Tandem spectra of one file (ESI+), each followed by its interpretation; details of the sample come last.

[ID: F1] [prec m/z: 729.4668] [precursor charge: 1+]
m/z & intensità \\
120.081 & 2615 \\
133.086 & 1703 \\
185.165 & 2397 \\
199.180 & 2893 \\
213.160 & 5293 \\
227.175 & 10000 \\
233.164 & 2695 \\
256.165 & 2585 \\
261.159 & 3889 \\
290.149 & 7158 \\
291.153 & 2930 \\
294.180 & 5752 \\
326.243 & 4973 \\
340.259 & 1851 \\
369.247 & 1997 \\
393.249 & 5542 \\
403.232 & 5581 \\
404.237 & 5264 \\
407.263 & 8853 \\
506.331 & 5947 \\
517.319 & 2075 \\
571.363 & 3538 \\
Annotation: By mass alone: 133.086 C6H13O3+, 120.081 C8H10N+. Retention time: 2.1 min.

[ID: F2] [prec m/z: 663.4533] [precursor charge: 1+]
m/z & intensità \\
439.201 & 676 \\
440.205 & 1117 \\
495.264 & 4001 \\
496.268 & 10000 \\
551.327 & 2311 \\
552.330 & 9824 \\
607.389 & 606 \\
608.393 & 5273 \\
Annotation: The ion is C42H64O4P+. Some main peaks are unassigned, so the spectrum may be mixed. Retention time: 2.1 min.

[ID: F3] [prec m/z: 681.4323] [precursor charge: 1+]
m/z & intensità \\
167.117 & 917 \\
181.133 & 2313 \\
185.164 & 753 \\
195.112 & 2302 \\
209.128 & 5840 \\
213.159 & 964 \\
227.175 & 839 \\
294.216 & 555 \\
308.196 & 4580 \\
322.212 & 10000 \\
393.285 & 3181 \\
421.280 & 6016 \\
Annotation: Ion formula probably C37H57N6O6+. Estimated probability 0.61. Retention time: 2.0 min.
Assigned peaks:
- 421.280 = C22H37N4O4+
- 393.285 = C21H37N4O3+
- 322.212 = C17H28N3O3+
- 308.196 = C16H26N3O3+
- 294.216 = C16H28N3O2+
- 227.175 = C12H23N2O2+
- 213.159 = C11H21N2O2+
- 209.128 = C11H17N2O2+
- 195.112 = C10H15N2O2+
- 185.164 = C10H21N2O+
- 181.133 = C10H17N2O+
- 167.117 = C9H15N2O+

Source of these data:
Source given for the study: soil microbial community
MS platform: LTQ Orbitrap Velos Pro
This injection: method: LC-MS/MS positive mode, reversed-phase lipidomics; treatment: rewetting with water to 19% gravimetric water; time: 10 min after wet-up; material: arid grassland soil
Data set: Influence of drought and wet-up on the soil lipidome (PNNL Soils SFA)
Tags: soil lipidomics, drought, wet-up
